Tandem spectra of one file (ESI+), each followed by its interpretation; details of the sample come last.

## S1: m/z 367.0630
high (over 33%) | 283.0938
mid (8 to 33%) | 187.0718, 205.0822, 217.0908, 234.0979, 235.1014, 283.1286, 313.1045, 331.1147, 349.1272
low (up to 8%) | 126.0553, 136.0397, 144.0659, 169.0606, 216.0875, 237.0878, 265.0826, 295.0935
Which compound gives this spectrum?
By mass alone: 144.0659 C6H10NO3+. Candidate ion formulas, none certain: C12H19N2O7S2+ (71% of fragment height). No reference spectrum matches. Eluted at 99 s.

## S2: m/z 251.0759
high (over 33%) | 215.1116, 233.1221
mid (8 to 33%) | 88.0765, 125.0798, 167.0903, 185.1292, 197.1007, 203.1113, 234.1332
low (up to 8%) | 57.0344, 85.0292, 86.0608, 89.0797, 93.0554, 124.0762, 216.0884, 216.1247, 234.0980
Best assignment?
By mass alone: 93.0554 C3H9O3+, 88.0765 C4H10NO+, 86.0608 C4H8NO+. Formula: undetermined. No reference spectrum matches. Eluted at 99 s.

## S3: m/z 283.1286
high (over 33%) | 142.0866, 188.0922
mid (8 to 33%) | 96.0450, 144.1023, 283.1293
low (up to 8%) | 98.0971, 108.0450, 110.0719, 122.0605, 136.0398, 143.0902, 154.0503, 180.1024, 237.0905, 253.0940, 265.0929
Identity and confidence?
Tentative composition C13H19N2O5+. Eluted at 99 s.
Peak formulas, by exact mass: 96.0450 C5H6NO+; 108.0450 C6H6NO+; 136.0398 C7H6NO2+; 142.0866 C7H12NO2+; 144.1023 C7H14NO2+; 180.1024 C10H14NO2+; 188.0922 C8H14NO4+ (C5H5NO lost); 283.1293 C13H19N2O5+ (precursor)

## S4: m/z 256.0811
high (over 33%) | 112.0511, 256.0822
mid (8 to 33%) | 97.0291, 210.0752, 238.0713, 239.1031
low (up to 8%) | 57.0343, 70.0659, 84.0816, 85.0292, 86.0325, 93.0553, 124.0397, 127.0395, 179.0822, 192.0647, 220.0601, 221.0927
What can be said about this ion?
Composition C11H14NO6+; not identified further. This scan alone may not settle the call. Eluted at 99 s.

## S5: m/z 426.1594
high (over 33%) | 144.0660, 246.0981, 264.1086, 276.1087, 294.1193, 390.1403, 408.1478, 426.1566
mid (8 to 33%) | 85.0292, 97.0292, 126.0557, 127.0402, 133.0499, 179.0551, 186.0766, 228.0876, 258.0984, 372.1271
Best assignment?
Mass differences fit 2 H2O to 390.1403, C5H8O4 to 294.1193, C6H10O5 to 264.1086, C6H12O6 to 246.0981. By mass alone: 144.0660 C6H10NO3+, 126.0557 C6H8NO2+, 97.0292 C5H5O2+, 85.0292 C4H5O2+. Formula: undetermined. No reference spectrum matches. Eluted at 99 s.

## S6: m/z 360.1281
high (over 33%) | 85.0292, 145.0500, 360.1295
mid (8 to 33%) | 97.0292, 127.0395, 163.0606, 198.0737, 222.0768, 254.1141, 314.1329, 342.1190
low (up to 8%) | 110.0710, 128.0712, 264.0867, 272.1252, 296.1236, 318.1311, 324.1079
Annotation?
Tentative composition C15H22NO9+. Eluted at 99 s.
Peak formulas, by exact mass: 85.0292 C4H5O2+; 97.0292 C5H5O2+; 127.0395 C6H7O3+; 128.0712 C6H10NO2+; 145.0500 C6H9O4+; 163.0606 C6H11O5+; 222.0768 C11H12NO4+; 342.1190 C15H20NO8+ (H2O lost); 360.1295 C15H22NO9+ (precursor)

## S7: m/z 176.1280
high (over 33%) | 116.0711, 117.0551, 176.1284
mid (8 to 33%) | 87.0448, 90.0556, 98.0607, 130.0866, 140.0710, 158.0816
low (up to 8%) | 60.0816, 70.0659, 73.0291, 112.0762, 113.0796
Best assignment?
Ion C8H18NO3+, likely [M]+ of C8H18NO3; structure open. Eluted at 99 s.
Peak formulas, by exact mass: 87.0448 C4H7O2+ (C4H11NO lost); 90.0556 C3H8NO2+ (C5H10O lost); 98.0607 C5H8NO+ (C3H10O2 lost); 116.0711 C5H10NO2+ (C3H8O lost); 117.0551 C5H9O3+ (C3H9N lost); 130.0866 C6H12NO2+ (C2H6O lost); 176.1284 C8H18NO3+ (precursor)

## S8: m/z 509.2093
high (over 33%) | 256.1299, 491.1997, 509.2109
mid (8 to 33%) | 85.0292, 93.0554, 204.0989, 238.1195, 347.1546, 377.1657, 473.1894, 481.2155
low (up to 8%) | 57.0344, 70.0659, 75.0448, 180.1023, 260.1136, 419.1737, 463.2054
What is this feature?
Mass differences fit 2 H2O to 473.1894. By mass alone: 93.0554 C3H9O3+, 85.0292 C4H5O2+, 75.0448 C3H7O2+, 70.0659 C4H8N+. Candidate ion formulas, none certain: C19H33N4O12+ (93% of fragment height). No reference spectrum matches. Eluted at 99 s.

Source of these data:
Source given for the study: cereal vinegar sediment (food)
Mass spectrometer: Q Exactive HF-X
Study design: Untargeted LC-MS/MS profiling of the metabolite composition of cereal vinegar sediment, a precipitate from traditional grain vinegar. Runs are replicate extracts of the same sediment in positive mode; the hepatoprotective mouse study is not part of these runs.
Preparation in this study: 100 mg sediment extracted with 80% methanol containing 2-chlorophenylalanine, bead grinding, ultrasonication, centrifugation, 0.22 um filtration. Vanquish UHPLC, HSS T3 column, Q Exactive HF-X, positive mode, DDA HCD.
Sample metadata: extract: 80% methanol; method: positive mode, HSS T3, Q Exactive HF-X; material: cereal vinegar sediment
Title: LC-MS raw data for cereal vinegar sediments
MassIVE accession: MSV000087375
